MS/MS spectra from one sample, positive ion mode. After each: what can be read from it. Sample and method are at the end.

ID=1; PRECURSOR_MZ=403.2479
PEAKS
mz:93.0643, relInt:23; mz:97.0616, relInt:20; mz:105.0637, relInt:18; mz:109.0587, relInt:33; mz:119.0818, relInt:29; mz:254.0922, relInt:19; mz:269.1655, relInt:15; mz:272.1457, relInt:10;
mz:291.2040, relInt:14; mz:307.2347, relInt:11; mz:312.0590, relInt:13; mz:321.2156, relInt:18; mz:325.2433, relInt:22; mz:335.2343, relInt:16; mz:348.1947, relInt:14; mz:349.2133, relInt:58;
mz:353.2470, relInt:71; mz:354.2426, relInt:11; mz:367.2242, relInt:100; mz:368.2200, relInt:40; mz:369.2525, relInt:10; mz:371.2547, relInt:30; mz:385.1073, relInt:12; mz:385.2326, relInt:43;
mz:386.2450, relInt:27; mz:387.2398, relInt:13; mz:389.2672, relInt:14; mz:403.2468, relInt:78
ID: Losses from the precursor: H2O to 385.2326, 2 H2O to 367.2242, 3 H2O to 349.2133. Low-mass fragments fit 105.0637 C3H9N2O2+. Elutes at 774 s.

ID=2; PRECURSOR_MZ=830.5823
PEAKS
mz:307.2404, relInt:7, annotation:C23H31+; mz:308.2432, relInt:5, annotation:C15H34NO5+; mz:325.2496, relInt:7, annotation:C23H33O+; mz:335.2331, relInt:7, annotation:C24H31O+; mz:353.2453, relInt:32, annotation:C24H33O2+; mz:354.2485, relInt:22, annotation:C16H36NO7+; mz:371.2578, relInt:17, annotation:C24H35O3+; mz:372.2597, relInt:10;
mz:389.2684, relInt:18, annotation:C24H37O4+; mz:390.2679, relInt:13; mz:407.2772, relInt:100, annotation:C24H39O5+; mz:408.2804, relInt:62; mz:409.2826, relInt:11; mz:424.3044, relInt:24, annotation:C24H42NO5+; mz:425.3067, relInt:14
ID: [2M+NH4]+ of C24H38O5; best candidate, uncertain: 3-alpha-7-beta-12-keto, CC(CCC(=O)O)C1CCC2C3C(O)CC4CC(O)CCC4(C)C3CC(=O)C12C. Likely class: Steroids and steroid derivatives. This ion alone may not settle the call. Elutes at 775 s.

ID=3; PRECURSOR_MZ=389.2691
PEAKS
mz:105.0663, relInt:12; mz:107.0803, relInt:4; mz:119.0823, relInt:6; mz:120.0421, relInt:37; mz:307.2378, relInt:5, annotation:C23H31+; mz:335.2366, relInt:23, annotation:C24H31O+; mz:336.2345, relInt:9; mz:353.2453, relInt:100, annotation:C24H33O2+;
mz:354.2464, relInt:31; mz:371.2558, relInt:61, annotation:C24H35O3+; mz:372.2572, relInt:20; mz:389.2646, relInt:11, annotation:C24H37O4+ (precursor)
ID: C24H37O4+; most likely C24H36O4 as [M+H]+. No structure assigned. Likely class: Steroids and steroid derivatives. Elutes at 776 s.

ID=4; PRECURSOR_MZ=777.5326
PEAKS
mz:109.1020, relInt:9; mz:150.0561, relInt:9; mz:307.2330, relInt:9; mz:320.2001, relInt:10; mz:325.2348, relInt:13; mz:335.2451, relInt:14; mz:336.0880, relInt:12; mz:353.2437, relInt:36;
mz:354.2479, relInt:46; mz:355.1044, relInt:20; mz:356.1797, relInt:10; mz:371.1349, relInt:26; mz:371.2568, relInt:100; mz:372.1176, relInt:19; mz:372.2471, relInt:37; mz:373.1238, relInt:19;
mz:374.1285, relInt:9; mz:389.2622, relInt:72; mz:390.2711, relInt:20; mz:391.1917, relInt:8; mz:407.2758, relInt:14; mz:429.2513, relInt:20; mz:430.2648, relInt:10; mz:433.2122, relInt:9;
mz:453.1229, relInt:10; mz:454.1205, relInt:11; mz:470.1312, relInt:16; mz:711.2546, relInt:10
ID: Low-mass fragments fit 109.1020 C8H13+. Elutes at 779 s.

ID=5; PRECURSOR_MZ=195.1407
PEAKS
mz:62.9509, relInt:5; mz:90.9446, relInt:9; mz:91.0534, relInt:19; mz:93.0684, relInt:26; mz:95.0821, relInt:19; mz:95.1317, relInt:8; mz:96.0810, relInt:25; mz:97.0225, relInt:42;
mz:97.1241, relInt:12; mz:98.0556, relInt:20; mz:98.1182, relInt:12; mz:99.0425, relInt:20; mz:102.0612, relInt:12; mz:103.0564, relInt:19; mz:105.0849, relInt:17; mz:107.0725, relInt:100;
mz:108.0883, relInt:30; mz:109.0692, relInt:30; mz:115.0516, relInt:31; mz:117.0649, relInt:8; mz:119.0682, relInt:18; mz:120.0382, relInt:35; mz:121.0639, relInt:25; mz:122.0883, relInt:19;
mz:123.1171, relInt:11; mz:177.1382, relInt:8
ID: Not annotated. Elutes at 780 s.

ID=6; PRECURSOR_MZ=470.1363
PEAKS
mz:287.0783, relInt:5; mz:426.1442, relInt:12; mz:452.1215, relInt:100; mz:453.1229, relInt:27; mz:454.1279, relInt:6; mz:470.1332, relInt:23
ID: Losses from the precursor: H2O to 452.1215, CO2 to 426.1442. Elutes at 781 s.

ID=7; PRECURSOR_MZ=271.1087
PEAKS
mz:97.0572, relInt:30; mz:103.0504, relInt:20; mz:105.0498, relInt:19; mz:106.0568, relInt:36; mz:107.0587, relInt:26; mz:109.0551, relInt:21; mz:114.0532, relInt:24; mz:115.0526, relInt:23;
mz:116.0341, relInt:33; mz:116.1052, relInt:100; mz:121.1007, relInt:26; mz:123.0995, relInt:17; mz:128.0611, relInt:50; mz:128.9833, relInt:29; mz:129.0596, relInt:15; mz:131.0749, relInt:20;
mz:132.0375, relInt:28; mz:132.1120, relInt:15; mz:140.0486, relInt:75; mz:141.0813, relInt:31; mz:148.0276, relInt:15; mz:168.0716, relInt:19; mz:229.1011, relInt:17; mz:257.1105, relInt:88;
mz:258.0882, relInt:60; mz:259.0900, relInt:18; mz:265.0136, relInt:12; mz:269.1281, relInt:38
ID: Losses from the precursor: C6H10O5 to 109.0551. Low-mass fragments fit 132.1120 C5H14N3O+. Elutes at 783 s.

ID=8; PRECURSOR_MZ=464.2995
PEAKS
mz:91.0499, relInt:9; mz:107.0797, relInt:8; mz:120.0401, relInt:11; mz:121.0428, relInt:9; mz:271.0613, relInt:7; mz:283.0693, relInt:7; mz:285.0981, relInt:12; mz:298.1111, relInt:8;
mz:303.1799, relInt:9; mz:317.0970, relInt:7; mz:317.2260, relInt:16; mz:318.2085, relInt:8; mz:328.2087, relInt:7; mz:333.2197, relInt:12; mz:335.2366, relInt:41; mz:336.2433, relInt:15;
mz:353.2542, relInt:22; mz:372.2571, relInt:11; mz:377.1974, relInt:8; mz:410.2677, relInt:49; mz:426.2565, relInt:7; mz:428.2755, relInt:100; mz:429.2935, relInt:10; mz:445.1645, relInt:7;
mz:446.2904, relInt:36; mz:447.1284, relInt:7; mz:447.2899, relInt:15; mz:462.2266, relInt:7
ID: Ranked ion formulas (unconfirmed): C25H42N3O3S+, score 0.08. Losses from the precursor: 2 H2O to 428.2755. Low-mass fragments fit 107.0797 C3H11N2O2+. Elutes at 786 s.

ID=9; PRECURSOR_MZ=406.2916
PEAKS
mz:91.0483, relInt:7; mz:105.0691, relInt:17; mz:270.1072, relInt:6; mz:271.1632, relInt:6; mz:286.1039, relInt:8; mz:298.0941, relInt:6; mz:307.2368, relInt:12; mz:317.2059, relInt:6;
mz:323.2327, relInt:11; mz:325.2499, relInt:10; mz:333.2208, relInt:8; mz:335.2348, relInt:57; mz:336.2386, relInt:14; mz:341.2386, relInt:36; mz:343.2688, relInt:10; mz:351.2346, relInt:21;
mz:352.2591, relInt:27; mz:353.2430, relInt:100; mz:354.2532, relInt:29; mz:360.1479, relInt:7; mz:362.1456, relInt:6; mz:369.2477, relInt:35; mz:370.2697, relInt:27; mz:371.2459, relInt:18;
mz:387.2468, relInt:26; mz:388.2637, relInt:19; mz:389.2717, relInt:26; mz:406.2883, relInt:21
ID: Losses from the precursor: 2 H2O to 370.2697, 3 H2O to 352.2591. Elutes at 788 s.

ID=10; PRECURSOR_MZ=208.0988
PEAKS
mz:92.0237, relInt:5; mz:102.0430, relInt:5; mz:103.0517, relInt:35; mz:104.0490, relInt:9, annotation:C7H6N+; mz:115.0529, relInt:5, annotation:C9H7+; mz:118.0659, relInt:8, annotation:C8H8N+; mz:119.0436, relInt:5; mz:120.0498, relInt:6;
mz:128.0477, relInt:30, annotation:C9H6N+; mz:129.0474, relInt:9; mz:130.0633, relInt:100, annotation:C9H8N+; mz:131.0697, relInt:21, annotation:C6H11O3+; mz:137.0472, relInt:4; mz:144.0796, relInt:8, annotation:C10H10N+; mz:146.0806, relInt:12; mz:154.0644, relInt:13, annotation:C11H8N+;
mz:172.0768, relInt:28, annotation:C11H10NO+; mz:173.0777, relInt:5
ID: Tentative composition C11H14NO3+. This ion alone may not settle the call. Elutes at 795 s.

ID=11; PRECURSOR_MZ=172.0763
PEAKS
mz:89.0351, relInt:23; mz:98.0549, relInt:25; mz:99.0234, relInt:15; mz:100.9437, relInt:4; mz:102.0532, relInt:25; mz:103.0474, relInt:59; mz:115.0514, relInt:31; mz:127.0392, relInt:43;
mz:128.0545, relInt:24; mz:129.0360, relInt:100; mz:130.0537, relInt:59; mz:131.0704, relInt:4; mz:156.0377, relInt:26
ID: Ion formula C11H10NO+; adduct and structure open. This ion alone may not settle the call. Much of the strong signal is not assigned to this ion. Elutes at 796 s.

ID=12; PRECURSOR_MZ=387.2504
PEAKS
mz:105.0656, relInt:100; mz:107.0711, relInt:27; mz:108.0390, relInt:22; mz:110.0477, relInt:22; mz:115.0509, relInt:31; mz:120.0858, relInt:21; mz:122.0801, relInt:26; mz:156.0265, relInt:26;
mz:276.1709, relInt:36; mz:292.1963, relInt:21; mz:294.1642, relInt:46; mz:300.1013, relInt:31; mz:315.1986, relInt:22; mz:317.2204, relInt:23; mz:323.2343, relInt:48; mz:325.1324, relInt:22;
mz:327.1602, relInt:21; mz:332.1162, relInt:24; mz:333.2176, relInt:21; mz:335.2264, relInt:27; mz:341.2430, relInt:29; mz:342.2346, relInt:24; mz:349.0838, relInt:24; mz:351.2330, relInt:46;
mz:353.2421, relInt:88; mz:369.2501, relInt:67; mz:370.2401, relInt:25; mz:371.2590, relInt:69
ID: Losses from the precursor: CH2O2 to 341.2430, 3 H2O to 333.2176. Low-mass fragments fit 122.0801 C4H12NO3+. Elutes at 799 s.

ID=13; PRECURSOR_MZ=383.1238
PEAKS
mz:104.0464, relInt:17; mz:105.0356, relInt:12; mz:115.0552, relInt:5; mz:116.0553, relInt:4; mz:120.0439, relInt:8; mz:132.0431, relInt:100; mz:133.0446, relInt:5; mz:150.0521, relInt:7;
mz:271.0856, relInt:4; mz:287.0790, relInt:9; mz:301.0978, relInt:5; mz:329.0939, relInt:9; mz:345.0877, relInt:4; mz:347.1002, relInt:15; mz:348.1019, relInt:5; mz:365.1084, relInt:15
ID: Losses from the precursor: H2O to 365.1084, 2 H2O to 347.1002. Elutes at 803 s.

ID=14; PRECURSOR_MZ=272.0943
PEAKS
mz:91.0433, relInt:6; mz:92.0468, relInt:25; mz:107.0476, relInt:100, annotation:C7H7O+; mz:120.0418, relInt:89; mz:154.0597, relInt:4; mz:254.0717, relInt:6
ID: Tentative composition C15H14NO4+. Elutes at 806 s.

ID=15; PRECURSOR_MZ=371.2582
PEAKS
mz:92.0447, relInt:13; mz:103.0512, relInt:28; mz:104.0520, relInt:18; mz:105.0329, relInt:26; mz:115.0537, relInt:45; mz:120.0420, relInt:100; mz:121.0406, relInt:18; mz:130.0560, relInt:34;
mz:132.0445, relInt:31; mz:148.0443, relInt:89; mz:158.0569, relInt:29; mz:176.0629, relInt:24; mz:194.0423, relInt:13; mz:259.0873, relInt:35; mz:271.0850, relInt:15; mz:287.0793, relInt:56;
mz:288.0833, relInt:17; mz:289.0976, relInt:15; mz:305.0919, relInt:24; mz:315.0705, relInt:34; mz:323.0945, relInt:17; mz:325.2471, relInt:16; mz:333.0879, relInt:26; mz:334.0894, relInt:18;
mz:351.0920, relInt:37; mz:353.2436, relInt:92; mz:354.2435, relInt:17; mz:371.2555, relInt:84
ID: Tentative composition C24H35O3+. May be an in-source fragment. Much of the strong signal is not assigned to this ion. Elutes at 808 s.

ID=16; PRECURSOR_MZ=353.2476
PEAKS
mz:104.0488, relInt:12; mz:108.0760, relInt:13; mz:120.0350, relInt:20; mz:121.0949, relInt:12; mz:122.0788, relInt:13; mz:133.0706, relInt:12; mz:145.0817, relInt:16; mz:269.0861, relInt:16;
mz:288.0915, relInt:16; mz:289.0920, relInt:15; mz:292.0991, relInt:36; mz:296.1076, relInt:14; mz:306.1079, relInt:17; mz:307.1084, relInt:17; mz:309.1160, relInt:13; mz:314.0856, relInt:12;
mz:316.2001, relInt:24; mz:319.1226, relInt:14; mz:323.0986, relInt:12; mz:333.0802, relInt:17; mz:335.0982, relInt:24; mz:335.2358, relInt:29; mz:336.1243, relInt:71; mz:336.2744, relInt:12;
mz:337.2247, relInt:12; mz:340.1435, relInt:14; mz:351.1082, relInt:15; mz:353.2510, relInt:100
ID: Losses from the precursor: H2O to 335.2358. Low-mass fragments fit 122.0788 C4H12NO3+, 121.0949 C4H13N2O2+. Elutes at 809 s.

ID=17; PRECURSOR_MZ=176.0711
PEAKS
mz:90.9269, relInt:13; mz:103.0527, relInt:100, annotation:C8H7+; mz:105.0684, relInt:35, annotation:C8H9+; mz:115.0558, relInt:33; mz:130.0580, relInt:13; mz:132.0778, relInt:33; mz:148.1022, relInt:34; mz:157.0241, relInt:7
ID: Tentative composition C10H10NO2+. Elutes at 811 s.

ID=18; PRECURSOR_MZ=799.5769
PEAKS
mz:296.1374, relInt:7; mz:355.2630, relInt:87, annotation:C24H35O2+; mz:356.2658, relInt:34; mz:357.2525, relInt:8, annotation:C27H33+; mz:373.2698, relInt:100, annotation:C24H37O3+; mz:374.2755, relInt:56; mz:375.2746, relInt:13; mz:391.0923, relInt:9;
mz:391.2751, relInt:9; mz:392.1058, relInt:7; mz:392.2519, relInt:5; mz:393.1181, relInt:6, annotation:C19H21O9+; mz:395.1187, relInt:5; mz:400.3579, relInt:6
ID: Tentative composition C48H79O9+. This ion alone may not settle the call. Elutes at 817 s.

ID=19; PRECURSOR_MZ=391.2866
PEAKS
mz:105.0681, relInt:17, annotation:C8H9+; mz:107.0857, relInt:7, annotation:C8H11+; mz:119.0804, relInt:8; mz:131.0833, relInt:4, annotation:C10H11+; mz:319.2395, relInt:8, annotation:C24H31+; mz:335.2370, relInt:15; mz:336.2379, relInt:6; mz:337.2492, relInt:14, annotation:C24H33O+;
mz:353.2455, relInt:26; mz:354.2484, relInt:12; mz:355.2621, relInt:100, annotation:C24H35O2+; mz:356.2639, relInt:28; mz:371.2566, relInt:10; mz:372.2613, relInt:6; mz:373.2706, relInt:13, annotation:C24H37O3+
ID: Likely cholic acid, CC(CCC(=O)O)C1CCC2C3C(O)CC4CC(O)CCC4(C)C3CC(O)C12C or a close isomer (C24H40O5, [M+H-H2O]+). Elutes at 818 s.
Ranked candidates: Apocholic acid, CC(CCC(=O)O)C1CCC2=C3CCC4CC(O)CCC4(C)C3CC(O)C21C as [M+H]+ 0.30; cholic acid, CC(CCC(=O)O)C1CCC2C3C(O)CC4CC(O)CCC4(C)C3CC(O)C12C as [M+H-H2O]+ 0.17; 3a,7k-chenodeoxy-cholic-acid, CC(CCC(=O)O)C1CCC2C3C(=O)CC4CC(O)CCC4(C)C3CCC12C as [M+H]+ 0.08; 3beta-Hydroxy-11-oxo-5beta-cholan-24-oic Acid, CC(CCC(=O)O)C1CCC2C3CCC4CC(O)CCC4(C)C3C(=O)CC12C as [M+H]+ 0.06; something else 0.39

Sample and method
Species: Streptomyces
MS platform: micrOTOF-Q II
Insecticidal activity class: A
Method: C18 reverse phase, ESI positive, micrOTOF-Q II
Extract: ethyl acetate
Material: bacterial culture extract
Medium: A1 liquid medium
Study: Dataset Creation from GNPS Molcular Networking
Tags: Marine, Bacteria
